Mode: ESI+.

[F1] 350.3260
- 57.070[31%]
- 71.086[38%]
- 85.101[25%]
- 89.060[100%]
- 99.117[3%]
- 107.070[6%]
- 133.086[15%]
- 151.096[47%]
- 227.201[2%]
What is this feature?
[M+NH4]+ of C19H40O4; a weak lead is 2-[2-(2-tridecoxyethoxy)ethoxy]ethanol, CCCCCCCCCCCCCOCCOCCOCCO or something close to it. Likely class: Organooxygen compounds. (p = 0.58). tR 0.9 min.
Fragment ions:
- 57.070 C4H9+
- 71.086 C5H11+
- 85.101 C6H13+
- 107.070 C4H11O3+
- 151.096 C6H15O4+
Ranked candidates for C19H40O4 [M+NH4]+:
- 2-[2-(2-tridecoxyethoxy)ethoxy]ethanol, CCCCCCCCCCCCCOCCOCCOCCO, p=58%
- 2-[2-[2-(11-methyldodecoxy)ethoxy]ethoxy]ethanol, CC(C)CCCCCCCCCCOCCOCCOCCO, p=7%
- none of these, p=35%

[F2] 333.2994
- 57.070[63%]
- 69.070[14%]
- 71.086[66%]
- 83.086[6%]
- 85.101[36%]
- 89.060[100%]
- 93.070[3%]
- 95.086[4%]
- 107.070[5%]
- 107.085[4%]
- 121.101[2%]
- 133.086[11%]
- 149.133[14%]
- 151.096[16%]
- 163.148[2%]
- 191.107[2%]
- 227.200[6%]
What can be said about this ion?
[M+H]+ of C19H40O4; a weak lead is 2-[2-(2-tridecoxyethoxy)ethoxy]ethanol, CCCCCCCCCCCCCOCCOCCOCCO or something close to it. Likely class: Organooxygen compounds. (p = 0.63). tR 1.0 min.
Fragment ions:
- 57.070 C4H9+
- 69.070 C5H9+
- 71.086 C5H11+
- 83.086 C6H11+
- 85.101 C6H13+
- 107.070 C4H11O3+
- 107.085 C8H11+
- 149.133 C11H17+
- 151.096 C6H15O4+
Ranked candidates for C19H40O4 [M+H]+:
- 2-[2-(2-tridecoxyethoxy)ethoxy]ethanol, CCCCCCCCCCCCCOCCOCCOCCO, p=63%
- 2-[2-[2-(11-methyldodecoxy)ethoxy]ethoxy]ethanol, CC(C)CCCCCCCCCCOCCOCCOCCO, p=4%
- none of these, p=33%

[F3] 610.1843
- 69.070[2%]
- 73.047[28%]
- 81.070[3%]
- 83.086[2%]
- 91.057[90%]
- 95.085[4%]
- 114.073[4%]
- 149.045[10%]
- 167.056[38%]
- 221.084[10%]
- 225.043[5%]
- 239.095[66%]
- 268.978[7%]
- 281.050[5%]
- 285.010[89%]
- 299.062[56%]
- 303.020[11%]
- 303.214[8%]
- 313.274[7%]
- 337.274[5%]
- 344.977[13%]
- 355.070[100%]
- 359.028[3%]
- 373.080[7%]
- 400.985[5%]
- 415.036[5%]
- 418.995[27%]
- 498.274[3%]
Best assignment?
Reads as siloxane background ion. (p = 0.95). tR 0.9 min.

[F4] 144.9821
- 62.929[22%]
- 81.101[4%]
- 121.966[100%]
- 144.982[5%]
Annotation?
Reads as inorganic or metal-containing ion. A better scan would help confirm this. (p = 0.78). tR 0.9 min.

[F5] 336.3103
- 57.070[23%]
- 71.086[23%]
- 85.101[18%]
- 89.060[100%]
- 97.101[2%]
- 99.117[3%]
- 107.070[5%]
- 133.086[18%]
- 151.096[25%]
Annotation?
[M+NH4]+ of C18H38O4; probably Triethylene Glycol Monododecyl Ether, CCCCCCCCCCCCOCCOCCOCCO or a near isomer. Likely class: Organooxygen compounds. (p = 0.79). tR 1.0 min.
Fragment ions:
- 57.070 C4H9+
- 71.086 C5H11+
- 85.101 C6H13+
- 107.070 C4H11O3+
- 151.096 C6H15O4+
Ranked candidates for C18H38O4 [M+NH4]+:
- Triethylene Glycol Monododecyl Ether, CCCCCCCCCCCCOCCOCCOCCO, p=79%
- 2-[2-[2-(10-methylundecoxy)ethoxy]ethoxy]ethanol, CC(C)CCCCCCCCCOCCOCCOCCO, p=3%
- none of these, p=18%

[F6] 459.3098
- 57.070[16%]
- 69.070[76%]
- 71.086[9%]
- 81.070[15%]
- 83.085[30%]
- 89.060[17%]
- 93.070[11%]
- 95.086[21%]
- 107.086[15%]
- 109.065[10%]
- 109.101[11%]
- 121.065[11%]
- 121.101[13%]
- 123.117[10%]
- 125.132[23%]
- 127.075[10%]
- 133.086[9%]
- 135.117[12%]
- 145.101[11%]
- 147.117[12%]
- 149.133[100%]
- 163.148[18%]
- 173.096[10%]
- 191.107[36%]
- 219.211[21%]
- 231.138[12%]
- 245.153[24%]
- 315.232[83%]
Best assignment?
[M+H]+ of C28H42O5; a weak lead is Chaxine B, CC(C)C(C)C=CC(C)C1CCC2C(=CC(=O)OC3(C)CCC(O)CC3=O)C(=O)CCC21C or something close to it. Likely class: Prenol lipids. (p = 0.50). tR 1.0 min.
Fragment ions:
- 57.070 C4H9+
- 69.070 C5H9+
- 71.086 C5H11+
- 81.070 C6H9+
- 83.085 C6H11+
- 93.070 C7H9+
- 95.086 C7H11+
- 107.086 C8H11+
- 109.065 C7H9O+
- 109.101 C8H13+
- 121.065 C8H9O+
- 121.101 C9H13+
- 123.117 C9H15+
- 125.132 C9H17+
- 127.075 C7H11O2+
- 135.117 C10H15+
- 145.101 C11H13+
- 147.117 C11H15+
- 149.133 C11H17+
- 163.148 C12H19+
- 173.096 C12H13O+
- 191.107 C12H15O2+
- 219.211 C16H27+
- 231.138 C15H19O2+
- 245.153 C16H21O2+
- 315.232 C21H31O2+
Ranked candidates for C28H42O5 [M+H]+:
- Chaxine B, CC(C)C(C)C=CC(C)C1CCC2C(=CC(=O)OC3(C)CCC(O)CC3=O)C(=O)CCC21C, p=41%
- CC(C)C(C)C=CC(C)C1CCC2C(=CC(=O)OC3CCC(C)(O)C(=O)C3)C(=O)CCC21C, p=16%
- none of these, p=43%

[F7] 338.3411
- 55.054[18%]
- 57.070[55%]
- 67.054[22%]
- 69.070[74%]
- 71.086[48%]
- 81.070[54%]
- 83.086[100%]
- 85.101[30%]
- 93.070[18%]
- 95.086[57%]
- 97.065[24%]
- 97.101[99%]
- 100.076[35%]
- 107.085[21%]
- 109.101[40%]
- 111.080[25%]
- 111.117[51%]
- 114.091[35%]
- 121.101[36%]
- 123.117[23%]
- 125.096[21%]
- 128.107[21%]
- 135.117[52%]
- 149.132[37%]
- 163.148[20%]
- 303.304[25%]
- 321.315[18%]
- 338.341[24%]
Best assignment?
Ion C22H44NO+, likely [M+H]+ of C22H43NO; structure open. Likely class: Fatty Acyls. (p = 0.95). tR 0.9 min.
Fragment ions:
- 55.054 C4H7+
- 57.070 C4H9+
- 67.054 C5H7+
- 69.070 C5H9+
- 71.086 C5H11+
- 81.070 C6H9+
- 83.086 C6H11+
- 85.101 C6H13+
- 93.070 C7H9+
- 95.086 C7H11+
- 97.065 C6H9O+
- 97.101 C7H13+
- 100.076 C5H10NO+
- 107.085 C8H11+
- 109.101 C8H13+
- 111.080 C7H11O+
- 111.117 C8H15+
- 114.091 C6H12NO+
- 121.101 C9H13+
- 123.117 C9H15+
- 125.096 C8H13O+
- 128.107 C7H14NO+
- 135.117 C10H15+
- 149.132 C11H17+
- 163.148 C12H19+
- 303.304 C22H39+
- 321.315 C22H41O+
- 338.341 C22H44NO+ (precursor)

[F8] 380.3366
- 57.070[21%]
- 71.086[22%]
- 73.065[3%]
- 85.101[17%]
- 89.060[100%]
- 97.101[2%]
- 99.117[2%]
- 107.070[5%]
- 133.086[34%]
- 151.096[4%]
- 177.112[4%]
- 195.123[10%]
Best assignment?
[M+NH4]+ of C20H42O5; probably 3,6,9,12-Tetraoxatetracosan-1-ol, CCCCCCCCCCCCOCCOCCOCCOCCO or a near isomer. Likely class: Organooxygen compounds. (p = 0.81). tR 1.0 min.
Fragment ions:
- 57.070 C4H9+
- 71.086 C5H11+
- 85.101 C6H13+
- 107.070 C4H11O3+
- 151.096 C6H15O4+
- 195.123 C8H19O5+
Ranked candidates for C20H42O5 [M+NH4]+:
- 3,6,9,12-Tetraoxatetracosan-1-ol, CCCCCCCCCCCCOCCOCCOCCOCCO, p=81%
- 2-[2-[2-[2-(5-methylundecoxy)ethoxy]ethoxy]ethoxy]ethanol, CCCCCCC(C)CCCCOCCOCCOCCOCCO, p=5%
- none of these, p=14%

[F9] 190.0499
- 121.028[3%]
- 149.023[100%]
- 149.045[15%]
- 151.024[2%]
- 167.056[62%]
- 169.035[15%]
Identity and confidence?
Best ion formula, uncertain: C10H8NO3+. (p = 0.66). tR 0.9 min.
Fragment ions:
- 149.023 C8H5O3+

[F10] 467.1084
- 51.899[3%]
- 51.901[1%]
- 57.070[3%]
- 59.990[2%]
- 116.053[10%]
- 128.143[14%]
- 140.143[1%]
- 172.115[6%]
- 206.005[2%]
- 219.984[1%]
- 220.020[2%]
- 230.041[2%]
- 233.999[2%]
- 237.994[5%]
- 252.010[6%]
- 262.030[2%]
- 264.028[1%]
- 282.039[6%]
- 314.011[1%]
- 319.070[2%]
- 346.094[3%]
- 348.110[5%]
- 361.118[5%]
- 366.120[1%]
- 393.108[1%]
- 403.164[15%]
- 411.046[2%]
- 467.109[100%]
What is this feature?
Neutral losses: C4H8 to 411.046. Small ions: 140.143 C9H18N+, 128.143 C8H18N+, 57.070 C4H9+. No formula scored well. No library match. tR 0.9 min.

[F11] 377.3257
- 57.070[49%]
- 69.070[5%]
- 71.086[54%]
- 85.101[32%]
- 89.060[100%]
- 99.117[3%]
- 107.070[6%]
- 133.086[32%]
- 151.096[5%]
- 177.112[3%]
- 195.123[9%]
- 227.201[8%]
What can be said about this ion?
[M+H]+ of C21H44O5; a weak lead is 2-[2-[2-(2-tridecoxyethoxy)ethoxy]ethoxy]ethanol, CCCCCCCCCCCCCOCCOCCOCCOCCO or something close to it. Likely class: Organooxygen compounds. (p = 0.58). tR 1.0 min.
Fragment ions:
- 57.070 C4H9+
- 69.070 C5H9+
- 71.086 C5H11+
- 85.101 C6H13+
- 107.070 C4H11O3+
- 151.096 C6H15O4+
- 195.123 C8H19O5+
Ranked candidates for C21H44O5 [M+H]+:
- 2-[2-[2-(2-tridecoxyethoxy)ethoxy]ethoxy]ethanol, CCCCCCCCCCCCCOCCOCCOCCOCCO, p=58%
- none of these, p=42%

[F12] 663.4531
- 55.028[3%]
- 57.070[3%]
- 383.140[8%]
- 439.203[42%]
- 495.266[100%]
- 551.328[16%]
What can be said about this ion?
Likely Tris(2,4-di-tert-butylphenyl)phosphate, CC(C)(C)c1ccc(OP(=O)(Oc2ccc(C(C)(C)C)cc2C(C)(C)C)Oc2ccc(C(C)(C)C)cc2C(C)(C)C)c(C(C)(C)C)c1 (C42H63O4P, [M+H]+). Likely class: Organic phosphoric acids and derivatives. (p = 0.77). tR 0.9 min.
Fragment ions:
- 383.140 C22H24O4P+
- 439.203 C26H32O4P+
- 495.266 C30H40O4P+
- 551.328 C34H48O4P+
Ranked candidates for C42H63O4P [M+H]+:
- Tris(2,4-di-tert-butylphenyl)phosphate, CC(C)(C)c1ccc(OP(=O)(Oc2ccc(C(C)(C)C)cc2C(C)(C)C)Oc2ccc(C(C)(C)C)cc2C(C)(C)C)c(C(C)(C)C)c1, p=77%
- tris(3,5-ditert-butylphenyl) phosphate, CC(C)(C)c1cc(OP(=O)(Oc2cc(C(C)(C)C)cc(C(C)(C)C)c2)Oc2cc(C(C)(C)C)cc(C(C)(C)C)c2)cc(C(C)(C)C)c1, p=4%
- none of these, p=19%

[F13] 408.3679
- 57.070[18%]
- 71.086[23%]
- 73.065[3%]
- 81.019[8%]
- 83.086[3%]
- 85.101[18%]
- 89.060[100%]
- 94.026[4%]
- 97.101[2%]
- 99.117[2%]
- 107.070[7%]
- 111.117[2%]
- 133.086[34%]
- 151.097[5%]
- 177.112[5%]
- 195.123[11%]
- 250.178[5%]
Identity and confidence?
[M+NH4]+ of C22H46O5; a weak lead is 2-[2-[2-(2-tetradecoxyethoxy)ethoxy]ethoxy]ethanol, CCCCCCCCCCCCCCOCCOCCOCCOCCO or something close to it. Likely class: Organooxygen compounds. (p = 0.61). tR 1.0 min.
Fragment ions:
- 57.070 C4H9+
- 71.086 C5H11+
- 81.019 CH5O4+
- 85.101 C6H13+
- 107.070 C4H11O3+
- 151.097 C6H15O4+
- 195.123 C8H19O5+
Ranked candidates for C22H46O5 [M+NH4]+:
- 2-[2-[2-(2-tetradecoxyethoxy)ethoxy]ethoxy]ethanol, CCCCCCCCCCCCCCOCCOCCOCCOCCO, p=61%
- none of these, p=39%

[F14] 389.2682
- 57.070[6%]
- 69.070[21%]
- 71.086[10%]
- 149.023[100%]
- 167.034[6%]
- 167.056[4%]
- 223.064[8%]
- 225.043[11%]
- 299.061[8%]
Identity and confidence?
Ion C24H37O4+, likely [M+H]+ of C24H36O4; structure open. Likely class: Benzene and substituted derivatives. (p = 0.87). tR 0.9 min.
Fragment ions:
- 57.070 C4H9+
- 69.070 C5H9+
- 71.086 C5H11+
- 149.023 C8H5O3+
- 167.034 C8H7O4+
Ranked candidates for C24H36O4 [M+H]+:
- 2-O-(2-cyclohexylethyl) 1-O-octyl benzene-1,2-dicarboxylate, CCCCCCCCOC(=O)c1ccccc1C(=O)OCCC1CCCCC1, p=14%
- CCCCC(CC)COC(=O)c1ccccc1C(=O)OCCC1CCCCC1, p=14%
- 2-O-(2-ethylcyclohexyl) 1-O-octyl benzene-1,2-dicarboxylate, CCCCCCCCOC(=O)c1ccccc1C(=O)OC1CCCCC1CC, p=5%
- none of these, p=67%

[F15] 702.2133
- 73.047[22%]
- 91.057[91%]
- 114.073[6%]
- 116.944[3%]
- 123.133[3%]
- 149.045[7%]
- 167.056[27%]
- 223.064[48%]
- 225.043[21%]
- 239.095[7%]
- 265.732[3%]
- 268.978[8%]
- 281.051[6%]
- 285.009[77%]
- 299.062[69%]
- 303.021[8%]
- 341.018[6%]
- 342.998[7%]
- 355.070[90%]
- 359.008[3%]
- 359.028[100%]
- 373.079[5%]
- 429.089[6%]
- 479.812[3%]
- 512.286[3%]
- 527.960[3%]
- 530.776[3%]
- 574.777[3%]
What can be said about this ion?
Reads as siloxane background ion. (p = 0.95). tR 0.9 min.

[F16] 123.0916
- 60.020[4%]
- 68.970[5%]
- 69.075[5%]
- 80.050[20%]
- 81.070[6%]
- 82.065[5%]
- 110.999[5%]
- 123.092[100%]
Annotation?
Small ions: 82.065 C5H8N+, 81.070 C6H9+, 80.050 C5H6N+. Candidate ion formulas, none certain: C7H11N2+, score 0.35. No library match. tR 0.8 min.

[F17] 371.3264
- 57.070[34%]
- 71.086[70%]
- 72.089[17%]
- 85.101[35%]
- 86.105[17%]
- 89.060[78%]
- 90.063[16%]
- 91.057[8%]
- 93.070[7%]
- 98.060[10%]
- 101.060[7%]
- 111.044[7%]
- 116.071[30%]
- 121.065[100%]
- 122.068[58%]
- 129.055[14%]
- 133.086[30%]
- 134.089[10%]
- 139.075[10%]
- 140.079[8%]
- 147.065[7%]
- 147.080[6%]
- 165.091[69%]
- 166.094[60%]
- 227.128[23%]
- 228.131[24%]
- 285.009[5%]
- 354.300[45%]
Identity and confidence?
Best ion formula, uncertain: C21H43N2O3+. (p = 0.80). tR 0.9 min.
Fragment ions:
- 57.070 C4H9+
- 71.086 C5H11+
- 85.101 C6H13+
- 93.070 C7H9+
- 98.060 C5H8NO+
- 101.060 C5H9O2+
- 111.044 C6H7O2+
- 116.071 C5H10NO2+
- 121.065 C8H9O+
- 129.055 C6H9O3+
- 139.075 C8H11O2+
- 147.080 C10H11O+
- 165.091 C10H13O2+
- 354.300 C21H40NO3+

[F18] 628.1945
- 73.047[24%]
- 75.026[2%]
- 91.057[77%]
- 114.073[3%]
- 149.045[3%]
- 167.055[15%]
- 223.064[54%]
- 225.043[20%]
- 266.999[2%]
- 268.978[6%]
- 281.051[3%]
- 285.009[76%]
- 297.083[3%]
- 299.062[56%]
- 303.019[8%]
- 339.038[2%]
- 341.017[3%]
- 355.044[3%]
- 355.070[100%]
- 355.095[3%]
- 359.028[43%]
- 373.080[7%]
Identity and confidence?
Reads as siloxane background ion. (p = 0.95). tR 0.9 min.

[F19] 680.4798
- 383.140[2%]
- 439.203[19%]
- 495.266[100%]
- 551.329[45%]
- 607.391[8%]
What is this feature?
[M+NH4]+ of C42H63O4P; best candidate, uncertain: Tris(2,4-di-tert-butylphenyl)phosphate, CC(C)(C)c1ccc(OP(=O)(Oc2ccc(C(C)(C)C)cc2C(C)(C)C)Oc2ccc(C(C)(C)C)cc2C(C)(C)C)c(C(C)(C)C)c1. Likely class: Organic phosphoric acids and derivatives. (p = 0.63). tR 0.9 min.
Fragment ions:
- 439.203 C26H32O4P+
- 495.266 C30H40O4P+
- 551.329 C34H48O4P+
- 607.391 C38H56O4P+
Ranked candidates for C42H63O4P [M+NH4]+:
- Tris(2,4-di-tert-butylphenyl)phosphate, CC(C)(C)c1ccc(OP(=O)(Oc2ccc(C(C)(C)C)cc2C(C)(C)C)Oc2ccc(C(C)(C)C)cc2C(C)(C)C)c(C(C)(C)C)c1, p=63%
- none of these, p=37%

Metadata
Species: Komagataella phaffii
MS platform: Q Exactive HF
Sample: method: HILIC BEH Amide, positive mode, Q Exactive HF, ddMS2
Dataset: Komagataella phaffii metabolites BEH Amide 10mM HCOONH4 17min
